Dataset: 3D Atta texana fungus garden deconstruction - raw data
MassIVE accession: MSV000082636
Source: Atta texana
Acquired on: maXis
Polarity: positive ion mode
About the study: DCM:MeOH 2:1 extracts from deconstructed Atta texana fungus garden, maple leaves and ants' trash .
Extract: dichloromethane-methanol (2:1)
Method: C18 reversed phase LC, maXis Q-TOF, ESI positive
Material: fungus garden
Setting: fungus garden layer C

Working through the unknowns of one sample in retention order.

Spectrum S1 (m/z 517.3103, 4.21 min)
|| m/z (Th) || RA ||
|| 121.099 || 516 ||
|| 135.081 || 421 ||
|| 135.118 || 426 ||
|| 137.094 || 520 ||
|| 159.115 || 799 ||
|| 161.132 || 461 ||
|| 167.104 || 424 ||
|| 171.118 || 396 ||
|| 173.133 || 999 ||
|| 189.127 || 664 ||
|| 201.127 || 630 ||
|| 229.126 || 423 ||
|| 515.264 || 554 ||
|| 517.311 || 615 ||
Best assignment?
Best ion formula, uncertain: C28H46NaO7+. This scan alone may not settle the call. Confidence 0.62.
Peaks: 135.081: C9H11O+; 137.094: C7H14NaO+; 161.132: C12H17+; 167.104: C8H16NaO2+; 173.133: C13H17+; 189.127: C13H17O+; 201.127: C14H17O+; 517.311: precursor

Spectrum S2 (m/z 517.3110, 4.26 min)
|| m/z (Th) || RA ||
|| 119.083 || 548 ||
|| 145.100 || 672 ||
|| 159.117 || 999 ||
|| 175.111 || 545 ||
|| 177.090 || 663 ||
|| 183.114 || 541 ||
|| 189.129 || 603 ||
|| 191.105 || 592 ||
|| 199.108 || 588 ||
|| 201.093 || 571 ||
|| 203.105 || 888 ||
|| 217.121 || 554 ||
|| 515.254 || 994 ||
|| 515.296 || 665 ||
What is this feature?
Best ion formula, uncertain: C28H46NaO7+. This scan alone may not settle the call. Confidence 0.77.
Peaks: 145.100: C11H13+; 159.117: C12H15+; 175.111: C12H15O+; 199.108: C12H16NaO+; 203.105: C11H16NaO2+; 217.121: C14H17O2+

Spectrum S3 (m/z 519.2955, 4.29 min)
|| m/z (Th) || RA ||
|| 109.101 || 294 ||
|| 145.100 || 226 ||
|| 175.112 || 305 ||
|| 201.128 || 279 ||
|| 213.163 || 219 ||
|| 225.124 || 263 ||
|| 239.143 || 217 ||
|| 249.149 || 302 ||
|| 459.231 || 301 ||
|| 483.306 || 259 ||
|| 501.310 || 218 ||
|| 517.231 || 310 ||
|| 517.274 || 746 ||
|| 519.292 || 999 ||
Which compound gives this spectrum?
By mass alone: 145.100 C11H13+, 109.101 C8H13+.

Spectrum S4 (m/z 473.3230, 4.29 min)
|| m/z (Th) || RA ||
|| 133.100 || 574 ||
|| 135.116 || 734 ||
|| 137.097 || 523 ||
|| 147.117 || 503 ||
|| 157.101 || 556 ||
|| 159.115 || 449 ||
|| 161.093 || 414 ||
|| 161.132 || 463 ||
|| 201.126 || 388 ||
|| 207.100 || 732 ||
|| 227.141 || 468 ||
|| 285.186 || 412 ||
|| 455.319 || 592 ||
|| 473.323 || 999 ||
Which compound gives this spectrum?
Best ion formula, uncertain: C29H45O5+. This scan alone may not settle the call.

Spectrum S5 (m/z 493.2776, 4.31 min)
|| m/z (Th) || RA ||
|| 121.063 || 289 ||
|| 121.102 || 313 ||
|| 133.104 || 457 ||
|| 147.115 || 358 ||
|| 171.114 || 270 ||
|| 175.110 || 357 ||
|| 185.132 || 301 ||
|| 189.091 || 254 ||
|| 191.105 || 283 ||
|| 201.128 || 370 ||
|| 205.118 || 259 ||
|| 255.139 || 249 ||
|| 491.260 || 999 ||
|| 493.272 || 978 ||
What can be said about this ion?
Not annotated.

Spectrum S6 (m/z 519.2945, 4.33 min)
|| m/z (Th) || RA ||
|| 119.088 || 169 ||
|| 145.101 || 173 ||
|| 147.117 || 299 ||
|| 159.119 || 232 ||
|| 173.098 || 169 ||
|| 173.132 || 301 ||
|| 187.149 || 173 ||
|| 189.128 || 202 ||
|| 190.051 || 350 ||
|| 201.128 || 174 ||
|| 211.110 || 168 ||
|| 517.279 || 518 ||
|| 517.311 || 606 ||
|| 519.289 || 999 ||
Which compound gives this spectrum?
By mass alone: 173.132 C13H17+, 147.117 C11H15+, 145.101 C11H13+.

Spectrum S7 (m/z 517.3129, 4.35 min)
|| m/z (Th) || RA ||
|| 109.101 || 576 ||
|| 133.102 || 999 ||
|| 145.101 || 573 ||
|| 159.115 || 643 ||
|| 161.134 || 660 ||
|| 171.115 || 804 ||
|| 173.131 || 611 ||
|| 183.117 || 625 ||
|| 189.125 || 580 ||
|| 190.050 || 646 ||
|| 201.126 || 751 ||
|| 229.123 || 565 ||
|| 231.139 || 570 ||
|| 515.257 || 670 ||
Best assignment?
Best ion formula, uncertain: C28H46NaO7+. This scan alone may not settle the call.

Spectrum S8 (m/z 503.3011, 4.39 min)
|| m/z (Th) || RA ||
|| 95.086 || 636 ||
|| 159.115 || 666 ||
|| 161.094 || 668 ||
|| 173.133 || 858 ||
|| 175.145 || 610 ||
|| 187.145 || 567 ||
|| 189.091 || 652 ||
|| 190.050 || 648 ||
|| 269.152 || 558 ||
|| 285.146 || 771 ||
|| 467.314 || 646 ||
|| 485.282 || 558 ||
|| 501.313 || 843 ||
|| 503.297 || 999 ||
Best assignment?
The ion is C29H43O7+.

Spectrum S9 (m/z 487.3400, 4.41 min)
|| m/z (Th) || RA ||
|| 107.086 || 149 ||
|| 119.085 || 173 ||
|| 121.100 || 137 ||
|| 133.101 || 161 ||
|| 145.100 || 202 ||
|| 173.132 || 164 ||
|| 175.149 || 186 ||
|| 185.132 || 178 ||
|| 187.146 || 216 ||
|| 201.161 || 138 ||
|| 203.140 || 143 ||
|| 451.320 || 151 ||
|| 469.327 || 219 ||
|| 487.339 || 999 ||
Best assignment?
Best ion formula, uncertain: C30H47O5+. Confidence 0.89.
Peaks: 107.086: C8H11+; 119.085: C9H11+; 145.100: C11H13+; 173.132: C13H17+; 185.132: C14H17+; 451.320: C30H43O3+ (2 H2O lost); 487.339: precursor

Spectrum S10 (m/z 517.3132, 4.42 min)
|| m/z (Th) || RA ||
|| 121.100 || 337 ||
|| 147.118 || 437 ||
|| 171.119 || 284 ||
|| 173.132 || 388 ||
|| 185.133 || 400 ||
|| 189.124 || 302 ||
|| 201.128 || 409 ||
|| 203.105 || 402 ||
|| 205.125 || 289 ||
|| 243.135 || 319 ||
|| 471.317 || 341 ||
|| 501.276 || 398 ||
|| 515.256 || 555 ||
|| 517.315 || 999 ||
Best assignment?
Best ion formula, uncertain: C28H46NaO7+. This scan alone may not settle the call. Confidence 0.80.
Peaks: 173.132: C13H17+; 185.133: C14H17+; 189.124: C11H18NaO+; 201.128: C14H17O+; 243.135: C14H20NaO2+; 517.315: precursor

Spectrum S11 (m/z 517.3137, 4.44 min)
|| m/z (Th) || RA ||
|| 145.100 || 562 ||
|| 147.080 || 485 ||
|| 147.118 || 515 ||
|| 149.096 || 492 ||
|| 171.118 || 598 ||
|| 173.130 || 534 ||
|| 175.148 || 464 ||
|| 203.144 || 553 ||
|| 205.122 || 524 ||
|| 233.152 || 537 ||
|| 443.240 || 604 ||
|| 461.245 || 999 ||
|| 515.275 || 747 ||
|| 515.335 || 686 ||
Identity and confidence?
Best ion formula, uncertain: C28H46NaO7+. This scan alone may not settle the call. Confidence 0.80.
Peaks: 145.100: C11H13+; 147.080: C10H11O+; 147.118: C11H15+; 149.096: C10H13O+; 175.148: C13H19+; 205.122: C13H17O2+; 233.152: C13H22NaO2+; 443.240: C24H36NaO6+ (C4H10O lost)

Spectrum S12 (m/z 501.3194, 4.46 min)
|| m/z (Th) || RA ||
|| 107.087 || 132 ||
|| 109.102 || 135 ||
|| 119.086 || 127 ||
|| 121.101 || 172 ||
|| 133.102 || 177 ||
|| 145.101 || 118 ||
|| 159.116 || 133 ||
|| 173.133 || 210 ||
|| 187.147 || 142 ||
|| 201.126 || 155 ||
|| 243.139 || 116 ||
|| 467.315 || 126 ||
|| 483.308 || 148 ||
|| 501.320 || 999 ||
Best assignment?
The ion is C30H45O6+.

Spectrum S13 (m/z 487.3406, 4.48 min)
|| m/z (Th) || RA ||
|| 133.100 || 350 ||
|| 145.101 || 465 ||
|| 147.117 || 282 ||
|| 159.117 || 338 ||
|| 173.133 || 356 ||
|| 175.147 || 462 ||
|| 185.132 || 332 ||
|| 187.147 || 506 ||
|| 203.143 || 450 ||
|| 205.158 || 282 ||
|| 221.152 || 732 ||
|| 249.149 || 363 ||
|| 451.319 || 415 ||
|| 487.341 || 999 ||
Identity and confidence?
Best ion formula, uncertain: C30H47O5+. Confidence 0.89.
Peaks: 145.101: C11H13+; 147.117: C11H15+; 159.117: C12H15+; 173.133: C13H17+; 185.132: C14H17+; 187.147: C14H19+; 203.143: C14H19O+; 205.158: C14H21O+; 221.152: C14H21O2+; 249.149: C15H21O3+; 451.319: C30H43O3+ (2 H2O lost); 487.341: precursor

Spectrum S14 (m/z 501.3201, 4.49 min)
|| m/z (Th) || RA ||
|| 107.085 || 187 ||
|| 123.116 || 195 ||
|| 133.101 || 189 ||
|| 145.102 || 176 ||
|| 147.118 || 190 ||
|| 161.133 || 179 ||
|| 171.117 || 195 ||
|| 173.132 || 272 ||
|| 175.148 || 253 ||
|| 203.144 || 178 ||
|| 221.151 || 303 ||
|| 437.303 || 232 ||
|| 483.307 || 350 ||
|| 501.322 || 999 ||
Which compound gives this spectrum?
The ion is C30H45O6+. Confidence 0.99.
Peaks: 107.085: C8H11+; 145.102: C11H13+; 161.133: C12H17+; 171.117: C13H15+; 173.132: C13H17+; 175.148: C13H19+; 437.303: C29H41O3+ (CH2O2 + H2O lost); 501.322: precursor

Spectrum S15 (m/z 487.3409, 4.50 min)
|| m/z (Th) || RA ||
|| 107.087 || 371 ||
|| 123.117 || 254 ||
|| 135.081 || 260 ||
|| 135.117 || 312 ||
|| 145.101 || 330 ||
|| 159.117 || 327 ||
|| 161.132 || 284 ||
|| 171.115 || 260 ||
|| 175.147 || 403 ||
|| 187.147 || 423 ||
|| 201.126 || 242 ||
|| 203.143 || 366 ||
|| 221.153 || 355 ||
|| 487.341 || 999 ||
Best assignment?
The ion is C30H47O5+. This scan alone may not settle the call. Confidence 0.96.
Candidates for C30H46O5 [M+H]+, with the chance of each: 11-Anhydro-16-oxoalisol A, CC(CC(O)C(O)C(C)(C)O)C1=C2C=CC3C4(C)CCC(=O)C(C)(C)C4CCC3(C)C2(C)CC1=O: 45%; not listed: 55%
Peaks: 123.117: C9H15+; 135.081: C9H11O+; 135.117: C10H15+; 145.101: C11H13+; 159.117: C12H15+; 161.132: C12H17+; 175.147: C13H19+; 201.126: C14H17O+; 203.143: C14H19O+; 221.153: C14H21O2+; 487.341: precursor
